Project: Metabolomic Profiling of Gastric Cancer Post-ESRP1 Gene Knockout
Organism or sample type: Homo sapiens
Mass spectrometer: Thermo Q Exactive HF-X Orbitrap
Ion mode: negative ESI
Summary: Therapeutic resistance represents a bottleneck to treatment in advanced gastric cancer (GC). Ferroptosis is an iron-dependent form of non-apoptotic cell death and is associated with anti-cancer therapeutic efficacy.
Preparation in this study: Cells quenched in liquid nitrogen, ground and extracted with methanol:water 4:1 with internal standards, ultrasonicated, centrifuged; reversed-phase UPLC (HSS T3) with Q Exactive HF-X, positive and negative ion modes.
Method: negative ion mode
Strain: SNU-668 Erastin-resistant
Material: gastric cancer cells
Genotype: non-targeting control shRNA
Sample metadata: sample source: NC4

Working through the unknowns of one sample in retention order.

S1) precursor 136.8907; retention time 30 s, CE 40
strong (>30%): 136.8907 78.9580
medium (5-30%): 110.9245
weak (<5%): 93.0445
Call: Reads as inorganic or metal-containing ion. A better scan would help confirm this.

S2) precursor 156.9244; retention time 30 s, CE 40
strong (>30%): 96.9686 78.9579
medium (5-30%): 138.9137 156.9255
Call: Reads as inorganic or metal-containing ion.

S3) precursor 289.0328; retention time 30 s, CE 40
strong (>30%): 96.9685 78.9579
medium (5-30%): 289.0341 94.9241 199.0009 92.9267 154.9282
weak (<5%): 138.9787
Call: Ion formula probably C7H14O10P-. The call may need more than this one scan.
Assigned peaks: m/z 289.0341 C7H14O10P- precursor; m/z 138.9787 C2H4O5P-; m/z 96.9685 H2O4P-; m/z 78.9579 O3P-
Ranked candidates for C7H15O10P [M-H]-: O=CC(O)C(O)C(O)C(O)C(O)COP(=O)(O)O, p=0.07; O=P(O)(O)OCC1OC(O)(CO)C(O)C(O)C1O, p=0.04; none of these, p=0.89

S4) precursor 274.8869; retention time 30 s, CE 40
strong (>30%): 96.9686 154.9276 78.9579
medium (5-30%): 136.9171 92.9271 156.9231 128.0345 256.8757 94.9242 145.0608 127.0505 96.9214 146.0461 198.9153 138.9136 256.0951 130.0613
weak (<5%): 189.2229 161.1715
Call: Reads as inorganic or metal-containing ion.

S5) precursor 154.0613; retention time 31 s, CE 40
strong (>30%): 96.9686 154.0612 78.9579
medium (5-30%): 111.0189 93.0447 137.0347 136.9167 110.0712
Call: Composition C6H8N3O2-; not identified further. Much of the strong signal is not assigned to this ion.

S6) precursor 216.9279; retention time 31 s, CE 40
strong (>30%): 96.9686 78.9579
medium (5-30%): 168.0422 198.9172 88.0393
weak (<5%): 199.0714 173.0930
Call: Neutral losses: H2O to 198.9172. No formula scored well. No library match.

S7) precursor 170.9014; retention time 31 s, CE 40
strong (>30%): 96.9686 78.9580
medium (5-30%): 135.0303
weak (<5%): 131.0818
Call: Reads as inorganic or metal-containing ion.

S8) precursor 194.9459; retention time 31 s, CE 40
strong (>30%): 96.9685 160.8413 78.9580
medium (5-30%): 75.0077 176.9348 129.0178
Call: Likely salt cluster ion: C2H5O6PK-.

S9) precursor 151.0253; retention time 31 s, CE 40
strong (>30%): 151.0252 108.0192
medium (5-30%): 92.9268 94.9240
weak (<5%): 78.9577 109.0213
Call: Composition C5H3N4O2-; not identified further. The spectrum may be mixed.

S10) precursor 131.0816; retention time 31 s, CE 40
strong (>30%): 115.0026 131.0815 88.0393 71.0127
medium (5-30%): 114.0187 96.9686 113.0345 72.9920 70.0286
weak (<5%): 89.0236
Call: Ion C5H11N2O2-, likely [M-H]- of C5H12N2O2; structure open.

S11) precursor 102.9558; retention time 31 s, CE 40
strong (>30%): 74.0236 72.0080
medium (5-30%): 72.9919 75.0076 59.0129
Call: No formula scored well. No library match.

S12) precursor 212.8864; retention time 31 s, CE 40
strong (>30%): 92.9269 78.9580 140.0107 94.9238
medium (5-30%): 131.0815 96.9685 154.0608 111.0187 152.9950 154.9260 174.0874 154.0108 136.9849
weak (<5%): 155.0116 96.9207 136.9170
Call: Reads as inorganic or metal-containing ion. A better scan would help confirm this.

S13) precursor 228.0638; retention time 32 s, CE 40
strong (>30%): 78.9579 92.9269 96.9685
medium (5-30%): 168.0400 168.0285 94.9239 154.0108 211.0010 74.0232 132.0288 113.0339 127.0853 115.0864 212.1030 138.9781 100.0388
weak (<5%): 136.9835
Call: Ion formula probably C6H15NO6P-. This ion alone may not settle the call.

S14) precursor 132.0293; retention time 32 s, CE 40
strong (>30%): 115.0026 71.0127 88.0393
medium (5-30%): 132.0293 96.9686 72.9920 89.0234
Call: [M-H]- of C4H7NO4; a weak lead is Aspartic acid, NC(CC(=O)O)C(=O)O or something close to it.
Assigned peaks: m/z 132.0293 C4H6NO4- precursor; m/z 115.0026 C4H3O4-; m/z 89.0234 C3H5O3-; m/z 88.0393 C3H6NO2-; m/z 72.9920 C2HO3-; m/z 71.0127 C3H3O2-
Ranked candidates for C4H7NO4 [M-H]-: Aspartic acid, NC(CC(=O)O)C(=O)O, p=0.48; 4-amino-2-hydroxy-4-oxobutanoic acid, NC(=O)CC(O)C(=O)O, p=0.09; none of these, p=0.43

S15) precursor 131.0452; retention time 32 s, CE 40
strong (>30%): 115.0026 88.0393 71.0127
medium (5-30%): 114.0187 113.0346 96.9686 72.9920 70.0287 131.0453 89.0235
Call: Neutral losses: HNCO to 88.0393. No formula scored well. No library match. The spectrum may be mixed.

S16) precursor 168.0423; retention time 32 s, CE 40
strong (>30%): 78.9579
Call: Tentatively Demanyl phosphate, CN(C)CCOP(=O)(O)O (C4H12NO4P, [M-H]-). Likely class: Organic phosphoric acids and derivatives.
Assigned peaks: m/z 78.9579 O3P-
Ranked candidates for C4H12NO4P [M-H]-: Demanyl phosphate, CN(C)CCOP(=O)(O)O, p=0.67; none of these, p=0.33
